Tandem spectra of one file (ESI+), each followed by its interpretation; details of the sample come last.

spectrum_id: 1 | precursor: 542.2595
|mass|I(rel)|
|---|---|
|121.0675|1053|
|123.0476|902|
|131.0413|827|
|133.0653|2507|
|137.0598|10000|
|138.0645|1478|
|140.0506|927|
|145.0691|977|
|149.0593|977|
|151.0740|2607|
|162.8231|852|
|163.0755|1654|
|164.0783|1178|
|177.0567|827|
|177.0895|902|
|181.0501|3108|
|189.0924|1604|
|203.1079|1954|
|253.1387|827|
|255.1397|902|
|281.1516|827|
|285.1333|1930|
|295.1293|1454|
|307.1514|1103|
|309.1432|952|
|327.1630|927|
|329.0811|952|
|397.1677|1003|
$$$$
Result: C26H40NO11+; most likely C26H36O11 as [M+NH4]+. No structure assigned. Confidence 0.82. tR 3.0 min.
Fragment ions: 133.0653 C9H9O+ | 137.0598 C8H9O2+ | 149.0593 C9H9O2+ | 163.0755 C10H11O2+ | 181.0501 C9H9O4+ | 203.1079 C13H15O2+ | 255.1397 C17H19O2+ | 285.1333 C14H21O6+ | 327.1630 C13H27O9+
Ranked candidates for C26H36O11 [M+NH4]+: 21% Secoisolariciresinol monoglucoside, COc1cc(CC(CO)C(COC2OC(CO)C(O)C(O)C2O)Cc2ccc(O)c(OC)c2)ccc1O | 8% COc1cc(CC(CO)C(CO)Cc2ccc(OC3OC(CO)C(O)C(O)C3O)c(OC)c2)ccc1O | 71% something else

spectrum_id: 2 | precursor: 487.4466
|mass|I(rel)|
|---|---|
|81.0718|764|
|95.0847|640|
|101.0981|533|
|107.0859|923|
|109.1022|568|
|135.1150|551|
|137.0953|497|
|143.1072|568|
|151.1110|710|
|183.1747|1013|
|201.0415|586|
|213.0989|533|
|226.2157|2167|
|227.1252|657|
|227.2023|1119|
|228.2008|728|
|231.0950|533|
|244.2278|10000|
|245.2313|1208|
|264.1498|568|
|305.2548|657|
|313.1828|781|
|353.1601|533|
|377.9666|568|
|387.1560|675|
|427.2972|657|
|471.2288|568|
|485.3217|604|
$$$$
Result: Tentative composition C28H59N2O4+. This scan alone may not settle the call. Confidence 0.88. tR 5.3 min.
Fragment ions: 95.0847 C7H11+ | 107.0859 C8H11+ | 109.1022 C8H13+ | 137.0953 C9H13O+ | 143.1072 C8H15O2+ | 151.1110 C10H15O+ | 183.1747 C12H23O+ | 226.2157 C14H28NO+ | 244.2278 C14H30NO2+

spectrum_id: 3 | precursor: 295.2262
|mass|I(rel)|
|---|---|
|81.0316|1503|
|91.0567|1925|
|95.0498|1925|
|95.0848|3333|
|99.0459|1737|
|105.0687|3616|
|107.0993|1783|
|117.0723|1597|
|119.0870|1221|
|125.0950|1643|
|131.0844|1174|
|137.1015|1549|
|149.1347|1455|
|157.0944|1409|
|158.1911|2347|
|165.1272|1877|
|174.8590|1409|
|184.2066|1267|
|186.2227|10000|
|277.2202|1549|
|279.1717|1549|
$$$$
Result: Tentative composition C18H31O3+. Some main peaks are unassigned, so the spectrum may be mixed. tR 6.1 min.

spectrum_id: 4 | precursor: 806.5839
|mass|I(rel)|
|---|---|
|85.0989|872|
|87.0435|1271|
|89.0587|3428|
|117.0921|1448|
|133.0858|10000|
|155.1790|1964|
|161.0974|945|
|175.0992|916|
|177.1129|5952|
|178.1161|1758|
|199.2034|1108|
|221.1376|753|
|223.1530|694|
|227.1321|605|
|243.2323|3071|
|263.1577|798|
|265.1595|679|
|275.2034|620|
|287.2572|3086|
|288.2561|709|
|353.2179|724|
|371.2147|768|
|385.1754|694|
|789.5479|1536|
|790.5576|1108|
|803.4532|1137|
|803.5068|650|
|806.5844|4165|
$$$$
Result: C39H84NO15+; most likely C39H80O15 as [M+NH4]+. No structure assigned. Confidence 0.89. tR 6.2 min.
Fragment ions: 87.0435 C4H7O2+ | 89.0587 C4H9O2+ | 133.0858 C6H13O3+ | 155.1790 C11H23+ | 177.1129 C8H17O4+ | 221.1376 C10H21O5+ | 223.1530 C10H23O5+ | 243.2323 C15H31O2+ | 265.1595 C19H21O+ | 287.2572 C17H35O3+ | 353.2179 C16H33O8+ | 790.5576 C38H80NO15+ loss of CH4 | 806.5844 C39H84NO15+ precursor
Ranked candidates for C39H80O15 [M+NH4]+: 47% CCCCCCCCCCCOCCOCCOCCOCCOCCOCCOCCOCCOCCOCCOCCOCCOCCOCCO | 53% something else

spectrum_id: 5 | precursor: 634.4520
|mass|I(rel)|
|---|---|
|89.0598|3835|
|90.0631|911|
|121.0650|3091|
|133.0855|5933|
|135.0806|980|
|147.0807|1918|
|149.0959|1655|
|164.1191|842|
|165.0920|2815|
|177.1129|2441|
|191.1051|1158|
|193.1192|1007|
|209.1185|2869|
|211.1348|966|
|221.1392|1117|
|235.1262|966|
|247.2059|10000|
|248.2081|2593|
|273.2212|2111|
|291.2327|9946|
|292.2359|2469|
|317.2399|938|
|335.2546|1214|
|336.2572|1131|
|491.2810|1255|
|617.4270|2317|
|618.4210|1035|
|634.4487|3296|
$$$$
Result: [M+NH4]+ of C33H60O10; best candidate, uncertain: Nonoxynol-9, CCCCCCCCCc1ccc(OCCOCCOCCOCCOCCOCCOCCOCCOCCO)cc1. Class: Phenol ethers. Confidence 0.52. tR 6.3 min.
Fragment ions: 89.0598 C4H9O2+ | 121.0650 C8H9O+ | 133.0855 C6H13O3+ | 135.0806 C9H11O+ | 147.0807 C10H11O+ | 149.0959 C10H13O+ | 165.0920 C10H13O2+ | 177.1129 C8H17O4+ | 209.1185 C12H17O3+ | 221.1392 C10H21O5+ | 247.2059 C17H27O+ | 273.2212 C19H29O+ | 291.2327 C19H31O2+ | 617.4270 C33H61O10+ loss of NH3 | 618.4210 C32H60NO10+ loss of CH4 | 634.4487 C33H64NO10+ precursor
Ranked candidates for C33H60O10 [M+NH4]+: 52% Nonoxynol-9, CCCCCCCCCc1ccc(OCCOCCOCCOCCOCCOCCOCCOCCOCCO)cc1 | 7% CCC(C)CCC(CC)c1ccc(OCCOCCOCCOCCOCCOCCOCCOCCOCCO)cc1 | 6% CCC(C)CC(C)(CC)c1ccc(OCCOCCOCCOCCOCCOCCOCCOCCOCCO)cc1 | 5% CCCCCCC(C)(C)c1ccc(OCCOCCOCCOCCOCCOCCOCCOCCOCCO)cc1 | 30% something else

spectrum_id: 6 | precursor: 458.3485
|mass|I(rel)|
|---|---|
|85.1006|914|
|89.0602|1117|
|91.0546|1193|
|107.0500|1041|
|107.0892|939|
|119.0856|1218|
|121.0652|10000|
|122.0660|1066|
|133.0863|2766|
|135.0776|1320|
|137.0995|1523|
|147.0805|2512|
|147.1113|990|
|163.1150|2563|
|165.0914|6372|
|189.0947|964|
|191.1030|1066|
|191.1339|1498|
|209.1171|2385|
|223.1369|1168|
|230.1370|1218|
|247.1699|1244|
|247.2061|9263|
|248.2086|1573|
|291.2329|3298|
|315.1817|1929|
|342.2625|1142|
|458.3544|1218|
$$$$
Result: Tentative composition C25H48NO6+. Confidence 0.83. tR 6.4 min.
Fragment ions: 85.1006 C6H13+ | 91.0546 C7H7+ | 107.0500 C7H7O+ | 119.0856 C9H11+ | 121.0652 C8H9O+ | 147.0805 C10H11O+ | 165.0914 C10H13O2+ | 209.1171 C12H17O3+ | 223.1369 C16H17N+• | 247.1699 C16H23O2+ | 247.2061 C17H27O+ | 315.1817 C16H27O6+ | 342.2625 C19H36NO4+
Ranked candidates for C25H44O6 [M+NH4]+: 31% CCCCCCCCCc1ccc(OCCOCCOCCOCCOCCO)cc1 | 3% CC(C)CCCCCCc1ccc(OCCOCCOCCOCCOCCO)cc1 | 66% something else

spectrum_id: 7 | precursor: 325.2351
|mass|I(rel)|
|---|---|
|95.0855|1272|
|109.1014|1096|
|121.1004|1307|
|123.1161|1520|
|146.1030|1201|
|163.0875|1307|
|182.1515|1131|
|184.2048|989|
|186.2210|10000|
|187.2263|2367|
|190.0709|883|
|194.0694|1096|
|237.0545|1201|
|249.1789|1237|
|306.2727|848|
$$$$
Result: By mass alone: 123.1161 C9H15+, 109.1014 C8H13+, 95.0855 C7H11+. Formula: undetermined. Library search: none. tR 6.5 min.

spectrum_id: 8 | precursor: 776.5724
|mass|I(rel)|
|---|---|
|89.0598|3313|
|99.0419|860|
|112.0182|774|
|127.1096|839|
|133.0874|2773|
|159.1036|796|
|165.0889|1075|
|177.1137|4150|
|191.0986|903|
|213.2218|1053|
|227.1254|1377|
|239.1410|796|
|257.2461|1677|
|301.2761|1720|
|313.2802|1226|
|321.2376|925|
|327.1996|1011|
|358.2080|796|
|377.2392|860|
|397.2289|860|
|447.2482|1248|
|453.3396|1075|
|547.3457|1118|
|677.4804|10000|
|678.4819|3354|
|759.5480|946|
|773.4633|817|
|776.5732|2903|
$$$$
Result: Tentative composition C38H82NO14+. This scan alone may not settle the call. Confidence 0.86. tR 6.5 min.
Fragment ions: 89.0598 C4H9O2+ | 177.1137 C11H15NO+• | 213.2218 C14H29O+ | 257.2461 C16H33O2+ | 301.2761 C21H35N+• | 327.1996 C14H31O8+ | 358.2080 C14H32NO9+ | 453.3396 C23H49O8+ | 677.4804 C36H69O11+ loss of C2H13NO3 | 759.5480 C38H79O14+ loss of NH3 | 776.5732 C38H82NO14+ precursor

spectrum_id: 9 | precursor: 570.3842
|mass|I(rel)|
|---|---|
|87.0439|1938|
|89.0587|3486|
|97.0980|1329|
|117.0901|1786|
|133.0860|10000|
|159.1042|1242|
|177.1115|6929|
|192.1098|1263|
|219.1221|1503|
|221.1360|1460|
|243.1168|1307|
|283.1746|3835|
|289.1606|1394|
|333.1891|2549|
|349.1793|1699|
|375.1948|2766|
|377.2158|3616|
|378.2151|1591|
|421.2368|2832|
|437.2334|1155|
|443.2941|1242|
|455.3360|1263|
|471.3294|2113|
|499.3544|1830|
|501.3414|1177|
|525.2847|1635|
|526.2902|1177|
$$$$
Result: By mass alone: 89.0587 C4H9O2+, 87.0439 C4H7O2+. Formula: undetermined. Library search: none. tR 7.4 min.

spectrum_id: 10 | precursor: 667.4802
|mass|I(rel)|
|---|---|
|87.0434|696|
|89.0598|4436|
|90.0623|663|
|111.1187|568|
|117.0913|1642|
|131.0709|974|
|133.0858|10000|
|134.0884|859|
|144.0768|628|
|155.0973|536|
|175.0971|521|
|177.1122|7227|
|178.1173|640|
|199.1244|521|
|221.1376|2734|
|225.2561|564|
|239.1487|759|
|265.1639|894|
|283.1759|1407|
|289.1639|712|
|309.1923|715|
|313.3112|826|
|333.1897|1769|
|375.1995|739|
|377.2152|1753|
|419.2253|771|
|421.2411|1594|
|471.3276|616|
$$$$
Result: By mass alone: 131.0709 C6H11O3+, 117.0913 C6H13O2+, 89.0598 C4H9O2+, 87.0434 C4H7O2+. Candidate ion formulas, none certain: C38H67O9+ (93% of fragment height). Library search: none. tR 7.5 min.

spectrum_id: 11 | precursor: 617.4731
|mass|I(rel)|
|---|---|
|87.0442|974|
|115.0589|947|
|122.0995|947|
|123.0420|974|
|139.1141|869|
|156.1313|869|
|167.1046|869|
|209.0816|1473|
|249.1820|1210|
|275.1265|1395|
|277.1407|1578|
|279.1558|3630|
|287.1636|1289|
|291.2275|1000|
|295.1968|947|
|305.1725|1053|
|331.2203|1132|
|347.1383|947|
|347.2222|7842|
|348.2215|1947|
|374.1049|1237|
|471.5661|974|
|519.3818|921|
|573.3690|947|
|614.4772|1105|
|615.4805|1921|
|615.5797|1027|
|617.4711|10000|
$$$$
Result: By mass alone: 87.0442 C4H7O2+. Formula: undetermined. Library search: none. tR 9.7 min.

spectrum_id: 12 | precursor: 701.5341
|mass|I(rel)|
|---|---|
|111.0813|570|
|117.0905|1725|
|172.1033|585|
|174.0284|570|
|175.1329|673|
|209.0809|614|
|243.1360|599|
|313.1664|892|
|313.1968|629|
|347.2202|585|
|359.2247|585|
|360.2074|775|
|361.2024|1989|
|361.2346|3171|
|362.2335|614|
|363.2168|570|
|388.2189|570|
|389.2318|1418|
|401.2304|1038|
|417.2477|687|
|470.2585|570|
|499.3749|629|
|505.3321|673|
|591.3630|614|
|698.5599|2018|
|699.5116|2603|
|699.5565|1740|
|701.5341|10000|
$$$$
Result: By mass alone: 111.0813 C7H11O+. Formula: undetermined. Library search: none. tR 9.9 min.

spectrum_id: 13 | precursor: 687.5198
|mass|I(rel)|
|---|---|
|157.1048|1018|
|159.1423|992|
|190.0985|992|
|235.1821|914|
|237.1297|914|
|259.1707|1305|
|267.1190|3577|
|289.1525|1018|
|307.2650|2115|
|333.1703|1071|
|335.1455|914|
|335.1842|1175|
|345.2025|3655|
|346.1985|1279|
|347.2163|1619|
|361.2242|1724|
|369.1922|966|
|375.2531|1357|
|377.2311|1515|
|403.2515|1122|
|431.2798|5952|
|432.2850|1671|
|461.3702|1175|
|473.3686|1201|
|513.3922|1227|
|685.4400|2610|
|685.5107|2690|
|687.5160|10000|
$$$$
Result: Tentative composition C42H71O7+. This scan alone may not settle the call. tR 9.9 min.

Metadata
Source: Homo sapiens
Instrument: maXis
Extract: methanol 100%
Side: Right
Treatment: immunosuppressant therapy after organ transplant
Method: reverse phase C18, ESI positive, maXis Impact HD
Material: hand skin swab
Time: clinic visit
Clinical group: transplant recipients, chronic illness
Title: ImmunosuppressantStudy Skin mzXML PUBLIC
